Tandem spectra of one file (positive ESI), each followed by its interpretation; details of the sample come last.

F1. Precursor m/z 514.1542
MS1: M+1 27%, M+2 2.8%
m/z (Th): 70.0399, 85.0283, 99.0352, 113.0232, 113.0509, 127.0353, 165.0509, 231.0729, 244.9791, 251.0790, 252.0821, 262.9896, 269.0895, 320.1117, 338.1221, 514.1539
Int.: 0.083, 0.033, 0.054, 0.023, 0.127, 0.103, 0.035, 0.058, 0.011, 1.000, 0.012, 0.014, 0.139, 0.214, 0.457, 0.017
Best ion formula, uncertain: C21H23F3N5O7+. RT = 7.3 min Collision energy 35.

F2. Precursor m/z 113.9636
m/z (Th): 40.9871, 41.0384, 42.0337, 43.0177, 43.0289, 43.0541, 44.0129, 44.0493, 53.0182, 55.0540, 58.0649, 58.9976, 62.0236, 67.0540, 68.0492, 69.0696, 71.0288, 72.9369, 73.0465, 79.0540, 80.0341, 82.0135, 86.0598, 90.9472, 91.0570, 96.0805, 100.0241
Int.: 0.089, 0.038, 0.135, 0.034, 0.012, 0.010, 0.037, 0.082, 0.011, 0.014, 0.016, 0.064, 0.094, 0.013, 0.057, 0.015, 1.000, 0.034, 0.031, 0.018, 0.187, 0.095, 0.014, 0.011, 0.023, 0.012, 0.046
No annotation. RT = 7.3 min Collision energy 35.

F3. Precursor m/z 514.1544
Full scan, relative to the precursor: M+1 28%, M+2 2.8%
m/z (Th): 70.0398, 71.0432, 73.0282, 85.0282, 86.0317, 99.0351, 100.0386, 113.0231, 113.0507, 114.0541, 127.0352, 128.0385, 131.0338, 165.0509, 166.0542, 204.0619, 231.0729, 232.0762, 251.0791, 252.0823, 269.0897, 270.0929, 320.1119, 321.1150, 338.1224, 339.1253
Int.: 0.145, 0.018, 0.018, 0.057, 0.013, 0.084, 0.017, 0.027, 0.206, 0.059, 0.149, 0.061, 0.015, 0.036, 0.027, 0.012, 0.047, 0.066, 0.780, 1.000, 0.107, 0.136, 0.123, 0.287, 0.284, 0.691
Mass differences fit C6H8O6 to 338.1224. RT = 7.4 min Collision energy 35.

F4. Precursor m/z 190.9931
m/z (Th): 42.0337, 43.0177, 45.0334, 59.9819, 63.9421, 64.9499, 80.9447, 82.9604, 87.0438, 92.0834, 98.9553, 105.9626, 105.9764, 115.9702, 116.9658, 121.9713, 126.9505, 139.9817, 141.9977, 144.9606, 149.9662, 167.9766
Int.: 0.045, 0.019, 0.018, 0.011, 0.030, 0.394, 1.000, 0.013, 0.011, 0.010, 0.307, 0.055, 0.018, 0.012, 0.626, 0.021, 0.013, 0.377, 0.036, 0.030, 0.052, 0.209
Likely inorganic or metal-containing ion. RT = 7.4 min Collision energy 35.

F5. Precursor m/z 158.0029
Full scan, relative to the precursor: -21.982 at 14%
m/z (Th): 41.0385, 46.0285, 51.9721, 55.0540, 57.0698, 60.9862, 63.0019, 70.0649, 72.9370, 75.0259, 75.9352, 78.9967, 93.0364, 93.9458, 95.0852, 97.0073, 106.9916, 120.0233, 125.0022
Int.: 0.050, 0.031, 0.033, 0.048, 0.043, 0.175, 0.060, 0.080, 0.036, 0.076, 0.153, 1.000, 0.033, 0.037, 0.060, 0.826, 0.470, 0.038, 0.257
Unknown. RT = 7.4 min Collision energy 35.

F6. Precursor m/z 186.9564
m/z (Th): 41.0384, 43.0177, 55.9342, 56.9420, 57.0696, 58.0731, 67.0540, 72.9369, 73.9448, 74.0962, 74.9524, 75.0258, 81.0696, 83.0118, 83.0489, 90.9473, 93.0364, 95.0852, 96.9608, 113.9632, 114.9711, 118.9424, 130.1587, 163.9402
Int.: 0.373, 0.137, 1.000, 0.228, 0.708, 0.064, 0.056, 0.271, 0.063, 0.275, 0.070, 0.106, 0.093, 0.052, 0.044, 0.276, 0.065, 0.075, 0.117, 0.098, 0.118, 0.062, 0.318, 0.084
Likely iron adduct ion: FeC4H5NO4+. The spectrum may be mixed. RT = 7.4 min Collision energy 35.

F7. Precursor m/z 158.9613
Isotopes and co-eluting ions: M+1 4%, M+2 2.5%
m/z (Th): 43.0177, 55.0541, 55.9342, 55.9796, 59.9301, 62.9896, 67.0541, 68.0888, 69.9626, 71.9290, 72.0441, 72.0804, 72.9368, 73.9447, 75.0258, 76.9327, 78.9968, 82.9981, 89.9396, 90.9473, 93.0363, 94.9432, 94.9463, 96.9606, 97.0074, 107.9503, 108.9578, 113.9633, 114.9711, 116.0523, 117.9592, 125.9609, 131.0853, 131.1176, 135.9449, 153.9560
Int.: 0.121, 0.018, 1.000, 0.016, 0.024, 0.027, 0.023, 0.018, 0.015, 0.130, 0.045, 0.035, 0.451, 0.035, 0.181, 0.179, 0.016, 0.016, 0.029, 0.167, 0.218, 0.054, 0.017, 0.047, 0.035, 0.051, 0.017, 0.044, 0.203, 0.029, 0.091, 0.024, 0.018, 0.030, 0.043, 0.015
Likely iron adduct ion: FeC3H5NO3+. RT = 7.4 min Collision energy 35.

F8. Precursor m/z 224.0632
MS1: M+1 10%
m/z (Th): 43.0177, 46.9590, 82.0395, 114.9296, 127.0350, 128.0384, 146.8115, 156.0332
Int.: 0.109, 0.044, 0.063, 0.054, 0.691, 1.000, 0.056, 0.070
Likely formula C10H7F2N3O ([M+H]+, ion C10H8F2N3O+). A better scan would help confirm this. RT = 7.4 min Collision energy 35.
Candidates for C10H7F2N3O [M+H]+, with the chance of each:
  0.42 1-(2,4-difluorophenyl)-2-(1,2,4-triazol-1-yl)ethanone, O=C(Cn1cncn1)c1ccc(F)cc1F
  0.09 1-(2,5-difluorophenyl)-2-(1,2,4-triazol-1-yl)ethanone, O=C(Cn1cncn1)c1cc(F)ccc1F
  0.49 not listed
Peak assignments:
  43.0177 = C2H3O+
  82.0395 = C3H4N3+
  127.0350 = C7H5F2+ loss of C3H3N3O
  128.0384 = C5H5FN2O+•

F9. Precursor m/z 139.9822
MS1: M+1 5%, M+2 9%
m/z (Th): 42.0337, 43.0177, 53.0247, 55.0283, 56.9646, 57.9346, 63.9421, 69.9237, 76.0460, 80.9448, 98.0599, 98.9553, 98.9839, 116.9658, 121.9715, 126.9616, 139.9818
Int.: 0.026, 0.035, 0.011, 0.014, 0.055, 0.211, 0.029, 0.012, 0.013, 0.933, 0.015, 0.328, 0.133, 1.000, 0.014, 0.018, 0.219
Likely inorganic or metal-containing ion. RT = 7.4 min Collision energy 35.

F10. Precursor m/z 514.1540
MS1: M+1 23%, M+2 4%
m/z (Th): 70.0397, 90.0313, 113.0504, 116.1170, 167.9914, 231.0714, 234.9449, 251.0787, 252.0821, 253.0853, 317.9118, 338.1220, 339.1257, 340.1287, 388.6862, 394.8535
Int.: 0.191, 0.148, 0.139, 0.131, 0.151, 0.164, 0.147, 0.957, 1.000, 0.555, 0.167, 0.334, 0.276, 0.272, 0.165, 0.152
Mass differences fit C6H8O6 to 338.1220. RT = 7.4 min Collision energy 35.

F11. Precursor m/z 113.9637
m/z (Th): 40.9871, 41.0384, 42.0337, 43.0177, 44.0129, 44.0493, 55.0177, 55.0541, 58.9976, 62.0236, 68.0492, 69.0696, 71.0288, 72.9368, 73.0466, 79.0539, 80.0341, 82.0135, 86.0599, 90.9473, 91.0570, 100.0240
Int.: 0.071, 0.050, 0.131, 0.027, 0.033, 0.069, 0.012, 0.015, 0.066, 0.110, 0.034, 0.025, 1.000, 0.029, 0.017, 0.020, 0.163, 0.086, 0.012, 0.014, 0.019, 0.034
No annotation. RT = 7.4 min Collision energy 35.

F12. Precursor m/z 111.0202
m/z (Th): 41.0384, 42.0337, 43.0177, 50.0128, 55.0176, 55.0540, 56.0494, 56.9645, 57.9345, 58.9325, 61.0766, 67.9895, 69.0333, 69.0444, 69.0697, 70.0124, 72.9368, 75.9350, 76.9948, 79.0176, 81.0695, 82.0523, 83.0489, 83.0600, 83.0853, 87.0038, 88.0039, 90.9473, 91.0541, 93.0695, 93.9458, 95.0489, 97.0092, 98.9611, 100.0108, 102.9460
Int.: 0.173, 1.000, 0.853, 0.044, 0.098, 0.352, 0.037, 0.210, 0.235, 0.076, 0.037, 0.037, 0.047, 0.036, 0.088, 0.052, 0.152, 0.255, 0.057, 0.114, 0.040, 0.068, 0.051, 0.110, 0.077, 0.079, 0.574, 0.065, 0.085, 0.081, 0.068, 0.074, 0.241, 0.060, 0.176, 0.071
No annotation. RT = 7.4 min Collision energy 35.

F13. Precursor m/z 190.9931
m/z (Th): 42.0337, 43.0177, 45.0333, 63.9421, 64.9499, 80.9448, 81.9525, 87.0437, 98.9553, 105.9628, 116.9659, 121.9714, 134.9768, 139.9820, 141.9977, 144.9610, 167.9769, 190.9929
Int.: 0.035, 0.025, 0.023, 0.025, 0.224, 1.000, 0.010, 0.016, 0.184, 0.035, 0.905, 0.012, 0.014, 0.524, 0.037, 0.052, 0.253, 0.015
Likely inorganic or metal-containing ion. RT = 7.4 min Collision energy 35.

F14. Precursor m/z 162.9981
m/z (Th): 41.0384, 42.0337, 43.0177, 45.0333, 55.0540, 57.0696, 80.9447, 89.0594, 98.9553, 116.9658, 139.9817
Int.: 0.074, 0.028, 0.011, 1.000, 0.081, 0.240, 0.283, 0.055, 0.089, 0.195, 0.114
Likely inorganic or metal-containing ion. A better scan would help confirm this. The spectrum may be mixed. RT = 7.4 min Collision energy 35.

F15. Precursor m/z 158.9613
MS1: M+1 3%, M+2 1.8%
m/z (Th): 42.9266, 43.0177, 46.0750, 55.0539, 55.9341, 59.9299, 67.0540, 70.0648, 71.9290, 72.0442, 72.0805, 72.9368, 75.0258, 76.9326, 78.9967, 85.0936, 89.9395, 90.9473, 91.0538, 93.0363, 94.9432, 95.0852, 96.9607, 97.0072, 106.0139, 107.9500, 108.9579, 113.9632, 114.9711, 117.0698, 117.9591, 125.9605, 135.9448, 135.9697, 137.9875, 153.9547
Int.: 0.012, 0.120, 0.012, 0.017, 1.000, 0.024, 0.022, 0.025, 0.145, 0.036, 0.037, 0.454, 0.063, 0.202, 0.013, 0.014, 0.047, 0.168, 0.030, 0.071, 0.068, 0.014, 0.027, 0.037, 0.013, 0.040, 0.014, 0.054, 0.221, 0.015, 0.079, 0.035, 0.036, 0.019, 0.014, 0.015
Likely inorganic or metal-containing ion. RT = 7.4 min Collision energy 35.

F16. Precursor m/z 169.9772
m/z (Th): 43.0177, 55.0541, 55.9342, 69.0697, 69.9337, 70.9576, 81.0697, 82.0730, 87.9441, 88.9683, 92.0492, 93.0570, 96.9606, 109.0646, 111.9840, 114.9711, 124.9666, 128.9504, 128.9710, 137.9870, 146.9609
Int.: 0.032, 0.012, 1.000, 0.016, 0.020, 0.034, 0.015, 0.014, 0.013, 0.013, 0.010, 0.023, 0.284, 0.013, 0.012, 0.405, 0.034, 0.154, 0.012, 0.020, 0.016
Likely inorganic or metal-containing ion. RT = 7.4 min Collision energy 35.

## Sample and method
Organism: Homo sapiens
Instrument: Thermo Orbitrap Fusion Lumos Tribrid
Study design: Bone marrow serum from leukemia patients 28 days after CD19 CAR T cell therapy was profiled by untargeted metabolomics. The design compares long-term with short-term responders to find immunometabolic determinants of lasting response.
Sample: clinical group: leukemia, short-term responder to CD19 CAR T therapy; material: bone marrow serum; method: reversed-phase positive; treatment: CD19 CAR T cell therapy; time: day 28 after CAR T infusion
Dataset: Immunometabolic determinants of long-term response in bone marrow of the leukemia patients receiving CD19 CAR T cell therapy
